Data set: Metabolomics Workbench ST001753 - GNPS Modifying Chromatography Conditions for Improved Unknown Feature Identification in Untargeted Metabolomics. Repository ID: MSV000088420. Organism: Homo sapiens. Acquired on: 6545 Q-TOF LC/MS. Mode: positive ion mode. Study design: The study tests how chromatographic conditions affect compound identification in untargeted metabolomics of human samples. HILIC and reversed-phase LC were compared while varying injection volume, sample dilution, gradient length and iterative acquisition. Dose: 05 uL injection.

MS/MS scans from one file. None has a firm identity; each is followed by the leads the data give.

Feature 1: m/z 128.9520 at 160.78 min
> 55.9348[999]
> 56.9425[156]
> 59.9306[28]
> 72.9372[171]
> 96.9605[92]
Reads as inorganic or metal-containing ion. Confidence 0.80.

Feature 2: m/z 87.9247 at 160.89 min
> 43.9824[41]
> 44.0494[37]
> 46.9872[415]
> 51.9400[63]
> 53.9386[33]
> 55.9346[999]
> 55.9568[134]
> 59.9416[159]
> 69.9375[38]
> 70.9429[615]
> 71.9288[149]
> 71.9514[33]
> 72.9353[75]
Reads as inorganic or metal-containing ion. Confidence 0.80.

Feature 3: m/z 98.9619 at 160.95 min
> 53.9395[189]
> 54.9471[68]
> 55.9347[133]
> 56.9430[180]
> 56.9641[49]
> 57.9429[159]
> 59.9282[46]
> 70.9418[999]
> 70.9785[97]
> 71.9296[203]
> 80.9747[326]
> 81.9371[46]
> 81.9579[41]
Reads as inorganic or metal-containing ion. Confidence 0.80.

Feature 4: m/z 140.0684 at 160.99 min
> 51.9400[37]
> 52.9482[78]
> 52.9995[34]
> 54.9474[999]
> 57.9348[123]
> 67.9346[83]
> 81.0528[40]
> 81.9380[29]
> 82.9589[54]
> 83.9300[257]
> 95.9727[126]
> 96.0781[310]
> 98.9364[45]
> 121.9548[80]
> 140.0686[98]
Precursor loses CO2 to 96.0781. Ion formula probably C5H11NNaO2+. The call may need more than this one scan. Some main peaks are unassigned, so the spectrum may be mixed.

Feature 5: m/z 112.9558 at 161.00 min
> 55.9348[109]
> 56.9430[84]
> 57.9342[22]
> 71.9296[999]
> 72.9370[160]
Reads as inorganic or metal-containing ion. Confidence 0.80.

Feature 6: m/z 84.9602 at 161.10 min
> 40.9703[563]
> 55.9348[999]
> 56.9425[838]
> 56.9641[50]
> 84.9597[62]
Reads as inorganic or metal-containing ion. Confidence 0.80.

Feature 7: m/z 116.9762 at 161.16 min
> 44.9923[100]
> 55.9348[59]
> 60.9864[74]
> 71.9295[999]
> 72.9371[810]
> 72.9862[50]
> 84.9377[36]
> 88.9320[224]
Reads as inorganic or metal-containing ion. Confidence 0.80.

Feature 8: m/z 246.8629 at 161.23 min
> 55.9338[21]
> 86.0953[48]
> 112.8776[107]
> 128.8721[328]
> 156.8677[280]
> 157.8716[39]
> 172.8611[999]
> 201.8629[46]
Reads as inorganic or metal-containing ion. Confidence 0.80.

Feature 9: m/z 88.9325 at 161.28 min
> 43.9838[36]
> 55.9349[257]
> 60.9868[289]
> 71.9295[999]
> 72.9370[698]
Reads as inorganic or metal-containing ion. Confidence 0.80.

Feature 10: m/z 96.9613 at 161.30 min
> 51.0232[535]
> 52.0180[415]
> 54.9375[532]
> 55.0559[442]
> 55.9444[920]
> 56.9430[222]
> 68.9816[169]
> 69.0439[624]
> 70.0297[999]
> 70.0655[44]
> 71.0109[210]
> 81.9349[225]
No confident formula. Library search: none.

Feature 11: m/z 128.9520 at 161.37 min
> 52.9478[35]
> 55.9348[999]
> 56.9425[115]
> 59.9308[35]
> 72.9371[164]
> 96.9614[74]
Reads as inorganic or metal-containing ion. Confidence 0.80.

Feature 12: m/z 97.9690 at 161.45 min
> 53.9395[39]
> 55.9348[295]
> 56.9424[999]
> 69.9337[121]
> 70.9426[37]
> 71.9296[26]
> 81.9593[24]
Reads as inorganic or metal-containing ion. Confidence 0.80.

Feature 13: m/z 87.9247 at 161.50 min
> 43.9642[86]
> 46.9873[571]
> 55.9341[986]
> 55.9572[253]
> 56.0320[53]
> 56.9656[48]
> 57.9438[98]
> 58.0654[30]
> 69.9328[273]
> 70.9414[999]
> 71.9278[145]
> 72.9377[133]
Reads as inorganic or metal-containing ion. Confidence 0.80.

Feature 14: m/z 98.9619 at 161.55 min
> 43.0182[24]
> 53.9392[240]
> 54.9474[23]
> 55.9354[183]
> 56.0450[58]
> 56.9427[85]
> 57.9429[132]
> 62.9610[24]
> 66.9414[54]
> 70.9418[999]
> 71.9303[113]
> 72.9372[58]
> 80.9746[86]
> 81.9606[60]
Reads as inorganic or metal-containing ion. Confidence 0.80.

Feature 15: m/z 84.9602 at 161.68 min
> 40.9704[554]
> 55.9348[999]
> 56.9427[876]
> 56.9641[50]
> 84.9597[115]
Reads as inorganic or metal-containing ion. Confidence 0.80.
